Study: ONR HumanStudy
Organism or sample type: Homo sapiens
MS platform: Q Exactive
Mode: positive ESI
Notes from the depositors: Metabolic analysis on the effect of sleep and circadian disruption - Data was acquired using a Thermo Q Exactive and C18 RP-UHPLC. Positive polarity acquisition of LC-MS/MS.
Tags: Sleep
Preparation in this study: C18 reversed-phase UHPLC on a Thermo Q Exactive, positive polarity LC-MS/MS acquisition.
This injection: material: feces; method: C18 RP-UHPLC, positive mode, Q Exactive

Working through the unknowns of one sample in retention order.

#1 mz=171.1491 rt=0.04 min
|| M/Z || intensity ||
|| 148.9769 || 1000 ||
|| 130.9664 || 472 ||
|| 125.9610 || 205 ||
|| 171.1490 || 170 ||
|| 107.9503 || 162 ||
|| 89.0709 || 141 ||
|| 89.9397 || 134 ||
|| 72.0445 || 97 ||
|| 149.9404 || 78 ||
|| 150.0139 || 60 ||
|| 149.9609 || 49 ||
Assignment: Best ion formula, uncertain: C9H19N2O+. A better scan would help confirm this. Much of the strong signal is not assigned to this ion.

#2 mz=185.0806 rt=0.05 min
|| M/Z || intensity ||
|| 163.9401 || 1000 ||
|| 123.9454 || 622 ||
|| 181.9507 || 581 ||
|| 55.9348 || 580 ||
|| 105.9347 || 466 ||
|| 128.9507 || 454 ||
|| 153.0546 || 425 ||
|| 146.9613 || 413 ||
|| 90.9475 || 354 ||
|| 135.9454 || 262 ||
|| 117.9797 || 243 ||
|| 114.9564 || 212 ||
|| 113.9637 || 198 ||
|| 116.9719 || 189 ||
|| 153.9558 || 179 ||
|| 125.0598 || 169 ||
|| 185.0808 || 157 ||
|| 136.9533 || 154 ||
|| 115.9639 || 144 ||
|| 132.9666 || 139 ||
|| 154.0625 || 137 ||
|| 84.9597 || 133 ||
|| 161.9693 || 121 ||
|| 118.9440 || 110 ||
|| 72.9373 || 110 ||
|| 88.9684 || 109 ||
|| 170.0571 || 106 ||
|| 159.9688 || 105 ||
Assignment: Likely inorganic or metal-containing ion. Estimated probability 0.80.

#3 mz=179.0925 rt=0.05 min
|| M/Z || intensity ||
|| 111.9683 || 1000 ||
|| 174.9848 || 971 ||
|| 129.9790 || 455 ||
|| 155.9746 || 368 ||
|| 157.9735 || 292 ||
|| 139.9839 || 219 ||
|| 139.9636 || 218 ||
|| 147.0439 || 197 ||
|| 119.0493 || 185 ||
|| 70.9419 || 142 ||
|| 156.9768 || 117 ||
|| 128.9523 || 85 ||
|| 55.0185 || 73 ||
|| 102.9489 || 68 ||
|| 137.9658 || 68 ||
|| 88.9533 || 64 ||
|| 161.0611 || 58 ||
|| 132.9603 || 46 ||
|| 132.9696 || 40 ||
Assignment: The ion is C8H11N4O+. A better scan would help confirm this. Much of the strong signal is not assigned to this ion.

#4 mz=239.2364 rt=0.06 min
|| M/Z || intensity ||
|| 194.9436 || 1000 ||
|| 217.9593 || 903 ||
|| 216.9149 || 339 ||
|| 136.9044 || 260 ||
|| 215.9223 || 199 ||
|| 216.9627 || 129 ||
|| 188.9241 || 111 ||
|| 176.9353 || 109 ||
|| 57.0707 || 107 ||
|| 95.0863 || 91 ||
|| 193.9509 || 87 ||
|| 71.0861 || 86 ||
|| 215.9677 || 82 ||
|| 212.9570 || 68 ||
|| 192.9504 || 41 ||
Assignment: The ion is C16H31O+. A better scan would help confirm this. Much of the strong signal is not assigned to this ion.

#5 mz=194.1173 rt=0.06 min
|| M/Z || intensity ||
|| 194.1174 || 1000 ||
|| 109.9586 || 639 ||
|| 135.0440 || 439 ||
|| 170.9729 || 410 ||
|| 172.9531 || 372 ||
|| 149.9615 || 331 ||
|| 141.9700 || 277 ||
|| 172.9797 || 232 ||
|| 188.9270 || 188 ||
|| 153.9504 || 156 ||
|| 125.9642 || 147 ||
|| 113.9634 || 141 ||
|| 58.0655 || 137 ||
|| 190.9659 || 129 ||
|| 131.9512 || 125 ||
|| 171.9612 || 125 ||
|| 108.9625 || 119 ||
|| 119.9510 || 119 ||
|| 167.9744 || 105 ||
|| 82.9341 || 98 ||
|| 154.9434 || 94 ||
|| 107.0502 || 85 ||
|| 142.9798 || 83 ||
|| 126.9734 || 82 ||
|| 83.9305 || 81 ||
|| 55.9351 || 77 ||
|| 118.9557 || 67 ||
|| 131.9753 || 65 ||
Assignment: Best ion formula, uncertain: C11H16NO2+. Much of the strong signal is not assigned to this ion.

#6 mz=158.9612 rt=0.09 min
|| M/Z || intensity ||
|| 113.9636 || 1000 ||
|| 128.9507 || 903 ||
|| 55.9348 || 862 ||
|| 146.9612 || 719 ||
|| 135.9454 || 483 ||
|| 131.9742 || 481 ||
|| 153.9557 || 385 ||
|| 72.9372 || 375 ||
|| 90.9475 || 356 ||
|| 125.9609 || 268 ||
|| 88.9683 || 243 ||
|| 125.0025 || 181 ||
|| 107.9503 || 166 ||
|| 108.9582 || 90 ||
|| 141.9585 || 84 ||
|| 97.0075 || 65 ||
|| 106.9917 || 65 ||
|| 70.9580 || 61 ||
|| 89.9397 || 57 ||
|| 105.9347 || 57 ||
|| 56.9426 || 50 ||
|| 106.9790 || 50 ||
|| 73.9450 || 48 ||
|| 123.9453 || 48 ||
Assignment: Likely inorganic or metal-containing ion. Estimated probability 0.80.

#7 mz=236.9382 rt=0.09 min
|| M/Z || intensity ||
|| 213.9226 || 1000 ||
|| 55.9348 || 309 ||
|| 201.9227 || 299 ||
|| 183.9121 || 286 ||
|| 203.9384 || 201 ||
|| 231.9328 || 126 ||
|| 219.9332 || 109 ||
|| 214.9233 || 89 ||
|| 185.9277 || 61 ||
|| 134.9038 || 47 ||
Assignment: Likely inorganic or metal-containing ion. Estimated probability 0.80.

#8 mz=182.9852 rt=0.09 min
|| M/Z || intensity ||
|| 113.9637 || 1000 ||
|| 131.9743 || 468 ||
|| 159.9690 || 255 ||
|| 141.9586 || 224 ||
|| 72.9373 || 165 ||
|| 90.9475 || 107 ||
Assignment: Likely inorganic or metal-containing ion. Estimated probability 0.80.

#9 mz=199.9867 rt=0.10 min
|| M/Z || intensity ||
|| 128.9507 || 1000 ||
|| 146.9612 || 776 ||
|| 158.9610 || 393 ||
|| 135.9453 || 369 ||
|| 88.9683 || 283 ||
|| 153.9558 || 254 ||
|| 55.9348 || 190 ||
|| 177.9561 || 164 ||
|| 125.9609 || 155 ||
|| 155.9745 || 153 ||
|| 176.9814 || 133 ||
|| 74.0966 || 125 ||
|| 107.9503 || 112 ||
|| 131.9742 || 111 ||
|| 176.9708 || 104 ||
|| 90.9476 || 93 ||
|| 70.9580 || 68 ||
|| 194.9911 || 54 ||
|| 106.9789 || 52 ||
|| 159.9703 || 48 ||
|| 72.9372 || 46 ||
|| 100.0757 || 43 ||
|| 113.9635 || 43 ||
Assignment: Likely inorganic or metal-containing ion. Estimated probability 0.80.

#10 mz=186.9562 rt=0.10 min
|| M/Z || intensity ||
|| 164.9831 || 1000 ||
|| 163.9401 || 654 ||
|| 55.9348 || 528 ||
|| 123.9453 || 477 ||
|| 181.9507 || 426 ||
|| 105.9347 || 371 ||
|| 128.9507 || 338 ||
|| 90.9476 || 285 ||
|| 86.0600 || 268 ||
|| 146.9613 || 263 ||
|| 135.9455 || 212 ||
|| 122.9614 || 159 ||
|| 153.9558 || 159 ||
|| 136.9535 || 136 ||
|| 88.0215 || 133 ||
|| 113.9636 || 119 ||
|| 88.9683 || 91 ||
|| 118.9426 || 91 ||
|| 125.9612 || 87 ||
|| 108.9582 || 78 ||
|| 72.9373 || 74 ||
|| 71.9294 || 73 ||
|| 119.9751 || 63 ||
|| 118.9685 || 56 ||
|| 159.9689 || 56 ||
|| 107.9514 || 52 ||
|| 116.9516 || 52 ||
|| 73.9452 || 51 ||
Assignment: Likely inorganic or metal-containing ion. Estimated probability 0.80.

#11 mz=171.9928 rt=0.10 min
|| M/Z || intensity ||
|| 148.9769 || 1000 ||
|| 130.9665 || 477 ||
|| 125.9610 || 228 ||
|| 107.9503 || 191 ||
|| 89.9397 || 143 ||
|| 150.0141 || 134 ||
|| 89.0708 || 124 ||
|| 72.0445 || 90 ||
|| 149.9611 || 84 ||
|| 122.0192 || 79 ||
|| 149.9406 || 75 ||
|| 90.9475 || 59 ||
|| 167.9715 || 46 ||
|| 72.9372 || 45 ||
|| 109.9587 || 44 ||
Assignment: Likely inorganic or metal-containing ion. Estimated probability 0.80.

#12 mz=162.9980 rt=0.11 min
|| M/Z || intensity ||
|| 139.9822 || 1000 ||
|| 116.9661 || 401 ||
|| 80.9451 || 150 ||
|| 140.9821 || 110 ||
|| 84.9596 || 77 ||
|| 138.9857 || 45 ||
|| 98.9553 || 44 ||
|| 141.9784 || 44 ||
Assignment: Likely inorganic or metal-containing ion. Estimated probability 0.80.

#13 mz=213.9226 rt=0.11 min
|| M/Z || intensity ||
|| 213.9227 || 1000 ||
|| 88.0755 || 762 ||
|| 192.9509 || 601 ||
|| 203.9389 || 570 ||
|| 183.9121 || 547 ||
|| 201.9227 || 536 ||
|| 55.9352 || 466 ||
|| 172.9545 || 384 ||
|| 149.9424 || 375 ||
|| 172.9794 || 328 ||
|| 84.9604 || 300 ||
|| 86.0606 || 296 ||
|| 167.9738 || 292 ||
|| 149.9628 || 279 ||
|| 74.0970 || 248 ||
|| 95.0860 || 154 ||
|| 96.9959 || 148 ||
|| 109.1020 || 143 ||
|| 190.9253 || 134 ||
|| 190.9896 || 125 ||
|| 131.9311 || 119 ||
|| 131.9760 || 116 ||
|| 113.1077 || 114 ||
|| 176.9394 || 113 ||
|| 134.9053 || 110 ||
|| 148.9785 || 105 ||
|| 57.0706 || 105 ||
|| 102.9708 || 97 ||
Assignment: Likely inorganic or metal-containing ion. Estimated probability 0.80.

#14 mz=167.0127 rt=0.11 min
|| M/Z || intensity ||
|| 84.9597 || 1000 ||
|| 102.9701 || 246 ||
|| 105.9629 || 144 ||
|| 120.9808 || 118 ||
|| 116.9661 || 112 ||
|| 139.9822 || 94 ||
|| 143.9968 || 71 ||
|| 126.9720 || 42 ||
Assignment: Likely inorganic or metal-containing ion. Estimated probability 0.80.

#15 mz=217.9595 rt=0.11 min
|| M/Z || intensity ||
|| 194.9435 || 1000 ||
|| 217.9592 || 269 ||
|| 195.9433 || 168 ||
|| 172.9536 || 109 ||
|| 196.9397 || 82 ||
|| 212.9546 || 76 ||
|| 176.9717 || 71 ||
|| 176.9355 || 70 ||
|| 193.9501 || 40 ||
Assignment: Likely inorganic or metal-containing ion. Estimated probability 0.80.

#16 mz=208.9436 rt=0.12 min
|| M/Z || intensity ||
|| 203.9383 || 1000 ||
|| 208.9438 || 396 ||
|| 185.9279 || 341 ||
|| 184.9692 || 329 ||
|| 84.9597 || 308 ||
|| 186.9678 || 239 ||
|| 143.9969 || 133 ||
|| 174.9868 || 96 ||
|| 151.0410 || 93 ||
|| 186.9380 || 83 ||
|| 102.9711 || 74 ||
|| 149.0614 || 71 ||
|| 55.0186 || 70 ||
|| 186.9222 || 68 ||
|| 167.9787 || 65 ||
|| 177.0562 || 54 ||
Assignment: Likely inorganic or metal-containing ion. Estimated probability 0.80.

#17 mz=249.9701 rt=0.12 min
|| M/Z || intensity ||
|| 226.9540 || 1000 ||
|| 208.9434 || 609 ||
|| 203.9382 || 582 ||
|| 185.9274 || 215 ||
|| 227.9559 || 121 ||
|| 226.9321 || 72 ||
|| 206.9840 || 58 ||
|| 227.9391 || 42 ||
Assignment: Likely inorganic or metal-containing ion. Estimated probability 0.80.

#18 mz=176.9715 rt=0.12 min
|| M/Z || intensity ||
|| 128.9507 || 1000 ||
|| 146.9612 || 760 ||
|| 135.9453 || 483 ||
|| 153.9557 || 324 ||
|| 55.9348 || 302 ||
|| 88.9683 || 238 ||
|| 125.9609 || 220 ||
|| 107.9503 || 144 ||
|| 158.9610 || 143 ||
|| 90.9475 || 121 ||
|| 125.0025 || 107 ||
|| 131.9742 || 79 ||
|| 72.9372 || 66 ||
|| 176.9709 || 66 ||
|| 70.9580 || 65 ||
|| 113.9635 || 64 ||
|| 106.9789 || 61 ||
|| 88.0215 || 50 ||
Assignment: Likely inorganic or metal-containing ion. Estimated probability 0.80.

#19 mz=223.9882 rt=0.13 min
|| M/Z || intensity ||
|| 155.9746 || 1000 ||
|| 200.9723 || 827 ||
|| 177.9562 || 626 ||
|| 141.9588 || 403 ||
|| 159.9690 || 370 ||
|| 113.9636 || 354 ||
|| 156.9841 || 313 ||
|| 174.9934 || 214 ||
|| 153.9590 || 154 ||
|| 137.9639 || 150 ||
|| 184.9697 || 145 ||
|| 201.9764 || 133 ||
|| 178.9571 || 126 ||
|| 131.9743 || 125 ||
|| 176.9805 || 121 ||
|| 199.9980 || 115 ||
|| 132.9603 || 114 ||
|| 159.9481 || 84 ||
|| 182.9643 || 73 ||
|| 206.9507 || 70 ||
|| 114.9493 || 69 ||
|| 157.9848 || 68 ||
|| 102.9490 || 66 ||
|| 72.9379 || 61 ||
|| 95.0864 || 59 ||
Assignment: Likely inorganic or metal-containing ion. Estimated probability 0.80.
